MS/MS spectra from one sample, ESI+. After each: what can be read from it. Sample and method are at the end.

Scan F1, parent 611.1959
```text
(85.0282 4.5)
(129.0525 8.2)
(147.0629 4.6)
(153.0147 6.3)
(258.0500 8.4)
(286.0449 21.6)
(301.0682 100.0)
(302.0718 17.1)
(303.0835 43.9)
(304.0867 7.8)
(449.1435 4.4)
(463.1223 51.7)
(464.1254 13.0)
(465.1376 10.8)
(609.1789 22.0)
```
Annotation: Likely Hesperidin, COc1ccc(C2CC(=O)c3c(O)cc(OC4OC(COC5OC(C)C(O)C(O)C5O)C(O)C(O)C4O)cc3O2)cc1O or a close isomer (C28H34O15, [M+H]+). Class: Flavonoids. (p = 0.82). Retention 168 s.
Annotated peaks: 85.0282 C4H5O2+ | 301.0682 C16H13O6+ | 303.0835 C16H15O6+ | 449.1435 C22H25O10+ | 463.1223 C22H23O11+ | 465.1376 C22H25O11+
Ranked candidates for C28H34O15 [M+H]+: Hesperidin, COc1ccc(C2CC(=O)c3c(O)cc(OC4OC(COC5OC(C)C(O)C(O)C5O)C(O)C(O)C4O)cc3O2)cc1O, p=0.35 | Neohesperidin, COc1ccc(C2CC(=O)c3c(O)cc(OC4OC(CO)C(O)C(O)C4OC4OC(C)C(O)C(O)C4O)cc3O2)cc1O, p=0.04 | Clematin, COc1cc(C2CC(=O)c3c(O)cc(OC4OC(COC5OC(C)C(O)C(O)C5O)C(O)C(O)C4O)cc3O2)ccc1O, p=0.04 | COc1ccc(C=CC(=O)c2c(O)cc(OC3OC(CO)C(O)C(O)C3OC3OC(C)C(O)C(O)C3O)cc2O)cc1O, p=0.04 | none of these, p=0.53

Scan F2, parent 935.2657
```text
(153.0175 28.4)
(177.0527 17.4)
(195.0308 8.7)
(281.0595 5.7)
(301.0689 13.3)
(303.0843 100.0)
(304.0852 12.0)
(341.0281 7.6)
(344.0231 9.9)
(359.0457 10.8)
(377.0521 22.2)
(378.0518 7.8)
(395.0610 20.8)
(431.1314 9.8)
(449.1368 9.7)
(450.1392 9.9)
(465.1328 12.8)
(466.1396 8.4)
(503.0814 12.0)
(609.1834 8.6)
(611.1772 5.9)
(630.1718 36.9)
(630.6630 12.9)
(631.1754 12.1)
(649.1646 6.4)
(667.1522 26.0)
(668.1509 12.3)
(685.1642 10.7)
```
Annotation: Tentative composition C39H51O26+. (p = 0.77). Retention 167 s.
Annotated peaks: 153.0175 C7H5O4+ | 177.0527 C10H9O3+ | 301.0689 C16H13O6+ | 303.0843 C16H15O6+ | 341.0281 C17H9O8+ | 395.0610 C17H15O11+ | 431.1314 C22H23O9+ | 449.1368 C29H21O5+ | 611.1772 C24H35O18+

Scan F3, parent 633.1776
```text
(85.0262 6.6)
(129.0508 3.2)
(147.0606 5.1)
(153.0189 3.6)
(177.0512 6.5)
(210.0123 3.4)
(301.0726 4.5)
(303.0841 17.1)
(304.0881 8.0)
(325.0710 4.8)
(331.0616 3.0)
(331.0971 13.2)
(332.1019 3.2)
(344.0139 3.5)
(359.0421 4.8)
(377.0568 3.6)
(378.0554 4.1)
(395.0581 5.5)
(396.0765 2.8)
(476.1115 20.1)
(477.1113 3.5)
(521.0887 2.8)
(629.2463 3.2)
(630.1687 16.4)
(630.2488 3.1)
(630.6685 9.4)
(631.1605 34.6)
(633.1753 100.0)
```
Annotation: Ion formula C28H34NaO15+; adduct and structure open. (p = 1.00). Retention 165 s.
Annotated peaks: 85.0262 C2H6NaO2+ | 129.0508 C4H10NaO3+ | 153.0189 C7H5O4+ | 177.0512 C8H10NaO3+ | 301.0726 C9H17O11+ | 377.0568 C10H17O15+ | 633.1753 C28H34NaO15+ precursor

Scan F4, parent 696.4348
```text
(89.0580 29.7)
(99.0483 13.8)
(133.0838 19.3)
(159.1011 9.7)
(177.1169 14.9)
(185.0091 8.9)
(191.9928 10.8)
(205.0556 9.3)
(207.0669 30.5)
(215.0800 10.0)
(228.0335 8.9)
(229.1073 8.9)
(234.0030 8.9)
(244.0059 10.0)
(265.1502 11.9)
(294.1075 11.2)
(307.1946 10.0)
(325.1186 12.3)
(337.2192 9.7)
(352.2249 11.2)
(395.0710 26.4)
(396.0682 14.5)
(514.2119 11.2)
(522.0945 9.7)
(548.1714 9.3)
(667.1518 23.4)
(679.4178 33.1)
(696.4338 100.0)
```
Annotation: Ion formula C30H66NO16+; adduct and structure open. A better scan would help confirm this. Retention 166 s.

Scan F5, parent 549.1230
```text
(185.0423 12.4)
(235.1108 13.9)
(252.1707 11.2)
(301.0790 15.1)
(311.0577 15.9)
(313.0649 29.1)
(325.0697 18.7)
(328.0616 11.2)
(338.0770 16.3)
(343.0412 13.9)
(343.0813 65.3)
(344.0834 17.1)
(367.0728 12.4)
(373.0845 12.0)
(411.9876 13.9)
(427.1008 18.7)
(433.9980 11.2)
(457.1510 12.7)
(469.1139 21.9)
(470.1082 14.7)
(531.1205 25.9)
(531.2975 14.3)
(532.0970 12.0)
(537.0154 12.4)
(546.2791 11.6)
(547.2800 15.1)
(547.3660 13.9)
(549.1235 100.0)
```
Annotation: Tentative composition C25H25O14+. Retention 164 s.

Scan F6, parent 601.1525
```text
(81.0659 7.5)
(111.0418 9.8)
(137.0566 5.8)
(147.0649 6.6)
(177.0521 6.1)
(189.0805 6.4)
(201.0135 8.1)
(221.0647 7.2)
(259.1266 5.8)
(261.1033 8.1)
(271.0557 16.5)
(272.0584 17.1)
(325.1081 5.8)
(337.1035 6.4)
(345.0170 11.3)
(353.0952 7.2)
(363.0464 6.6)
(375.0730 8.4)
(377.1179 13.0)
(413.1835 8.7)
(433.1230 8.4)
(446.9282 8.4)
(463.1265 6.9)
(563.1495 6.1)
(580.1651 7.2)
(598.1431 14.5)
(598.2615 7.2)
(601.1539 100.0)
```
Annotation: Tentative composition C27H30NaO14+. (p = 0.75). Retention 161 s.
Annotated peaks: 111.0418 C4H8NaO2+ | 137.0566 C6H10NaO2+ | 147.0649 C6H11O4+ | 177.0521 C8H10NaO3+ | 201.0135 C9H6NaO4+ | 221.0647 C8H13O7+ | 345.0170 C14H10NaO9+ | 353.0952 C18H18NaO6+ | 363.0464 C18H12NaO7+ | 601.1539 C27H30NaO14+ precursor
Ranked candidates for C27H30O14 [M+Na]+: Isorhoifolin, CC1OC(OCC2OC(Oc3cc(O)c4c(=O)cc(-c5ccc(O)cc5)oc4c3)C(O)C(O)C2O)C(O)C(O)C1O, p=0.14 | Rhoifolin, CC1OC(OC2C(Oc3cc(O)c4c(=O)cc(-c5ccc(O)cc5)oc4c3)OC(CO)C(O)C2O)C(O)C(O)C1O, p=0.10 | CC1OC(OCC2OC(Oc3ccc4oc(-c5ccc(O)cc5)cc(=O)c4c3O)C(O)C(O)C2O)C(O)C(O)C1O, p=0.05 | 7,3',4'-Trihydroxyflavone 7-rutinoside, CC1OC(OCC2OC(Oc3ccc4c(=O)cc(-c5ccc(O)c(O)c5)oc4c3)C(O)C(O)C2O)C(O)C(O)C1O, p=0.05 | CC1OC(OC2C(Oc3ccc4c(=O)cc(-c5ccc(O)c(O)c5)oc4c3)OC(CO)C(O)C2O)C(O)C(O)C1O, p=0.04 | none of these, p=0.62

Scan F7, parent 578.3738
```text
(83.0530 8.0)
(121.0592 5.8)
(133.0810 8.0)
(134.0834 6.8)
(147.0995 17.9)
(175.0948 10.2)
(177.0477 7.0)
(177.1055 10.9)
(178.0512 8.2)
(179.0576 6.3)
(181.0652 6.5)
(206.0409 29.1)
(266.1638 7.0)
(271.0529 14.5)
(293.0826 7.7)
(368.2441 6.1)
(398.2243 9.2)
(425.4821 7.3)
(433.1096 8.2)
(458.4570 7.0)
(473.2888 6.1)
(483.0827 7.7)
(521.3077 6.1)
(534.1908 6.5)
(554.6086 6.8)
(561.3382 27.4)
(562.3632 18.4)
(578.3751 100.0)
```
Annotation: Ion formula C25H56NO13+; adduct and structure open. A better scan would help confirm this. Retention 168 s.

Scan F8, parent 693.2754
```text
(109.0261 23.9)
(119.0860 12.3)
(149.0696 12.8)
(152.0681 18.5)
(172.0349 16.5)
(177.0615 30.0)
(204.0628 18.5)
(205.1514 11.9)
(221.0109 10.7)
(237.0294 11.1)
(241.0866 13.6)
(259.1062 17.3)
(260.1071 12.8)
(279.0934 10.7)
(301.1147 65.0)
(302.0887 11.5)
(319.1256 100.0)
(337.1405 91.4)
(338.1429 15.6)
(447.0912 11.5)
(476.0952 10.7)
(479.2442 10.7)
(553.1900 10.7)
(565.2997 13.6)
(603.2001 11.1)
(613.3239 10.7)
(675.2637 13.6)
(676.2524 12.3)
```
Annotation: Tentative composition C35H41N4O11+. A better scan would help confirm this. (p = 0.69). Retention 172 s.
Annotated peaks: 119.0860 C9H11+ | 149.0696 C8H9N2O+ | 172.0349 C5H6N3O4+ | 177.0615 C4H9N4O4+ | 241.0866 C15H13O3+ | 259.1062 C14H15N2O3+ | 603.2001 C32H31N2O10+ | 675.2637 C35H39N4O10+ | 676.2524 C35H38N3O11+

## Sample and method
Source: Citrus sinensis
MS platform: maXis 4G
Sample: extract: ethanol (100%); material: leaf
Dataset: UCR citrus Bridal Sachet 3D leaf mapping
Keywords: citrus, orange, HLB, greening, leaf
Accession: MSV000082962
